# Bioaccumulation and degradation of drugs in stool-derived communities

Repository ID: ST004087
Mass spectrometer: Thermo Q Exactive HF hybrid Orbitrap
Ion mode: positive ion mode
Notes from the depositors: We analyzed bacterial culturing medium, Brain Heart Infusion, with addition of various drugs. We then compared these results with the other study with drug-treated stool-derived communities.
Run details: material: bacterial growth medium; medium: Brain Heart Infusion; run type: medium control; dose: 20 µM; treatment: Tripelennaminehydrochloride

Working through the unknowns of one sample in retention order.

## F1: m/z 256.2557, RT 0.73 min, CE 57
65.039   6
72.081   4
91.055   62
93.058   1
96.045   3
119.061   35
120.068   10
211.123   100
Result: No confident formula. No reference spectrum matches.

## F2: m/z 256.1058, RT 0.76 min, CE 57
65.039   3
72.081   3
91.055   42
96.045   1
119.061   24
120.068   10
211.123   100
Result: Fragments with one fitting formula: 119.061 C7H7N2+, 91.055 C7H7+. Often a marker: 91.055 (benzyl or tropylium); isomers are possible. No confident formula. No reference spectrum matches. The spectrum may be mixed.

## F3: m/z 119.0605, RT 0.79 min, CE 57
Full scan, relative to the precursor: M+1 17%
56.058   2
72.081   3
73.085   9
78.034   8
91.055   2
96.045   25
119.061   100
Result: Ion formula C7H7N2+; adduct and structure open.

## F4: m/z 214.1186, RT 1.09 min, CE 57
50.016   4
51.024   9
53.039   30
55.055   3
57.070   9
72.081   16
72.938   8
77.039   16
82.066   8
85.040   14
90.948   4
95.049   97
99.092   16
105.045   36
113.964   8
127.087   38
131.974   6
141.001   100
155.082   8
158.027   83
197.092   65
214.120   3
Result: Likely formula C9H15N3O3 ([M+H]+, ion C9H16N3O3+). Class: Carboxylic acids and derivatives. The spectrum may be mixed.
Chance of each structure for C9H15N3O3 [M+H]+: 0.14 2-[(2S,5S)-3,6-dioxo-5-propan-2-ylpiperazin-2-yl]acetamide, CC(C)C1NC(=O)C(CC(N)=O)NC1=O (in silico); 0.03 N-[1-(2,5-dioxoimidazolidin-4-yl)-2-methylpropyl]acetamide, CC(=O)NC(C(C)C)C1NC(=O)NC1=O; 0.83 something else
Peak formulas, by exact mass: 51.024 = C4H3+; 53.039 = C4H5+; 57.070 = C4H9+; 72.081 = C4H10N+; 77.039 = C6H5+; 82.066 = C5H8N+; 85.040 = C3H5N2O+; 95.049 = C6H7O+; 99.092 = C5H11N2+; 105.045 = C6H5N2+; 127.087 = C6H11N2O+ (C3H5NO2 lost); 155.082 = C7H11N2O2+ (C2H5NO lost); 197.092 = C9H13N2O3+ (NH3 lost); 214.120 = C9H16N3O3+ (precursor)

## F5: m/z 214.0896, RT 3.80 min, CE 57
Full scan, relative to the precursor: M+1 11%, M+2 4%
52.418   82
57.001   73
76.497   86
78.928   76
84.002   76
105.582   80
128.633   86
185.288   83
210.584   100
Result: Tentative composition C10H16NO2S+. Much of the strong signal is not assigned to this ion.
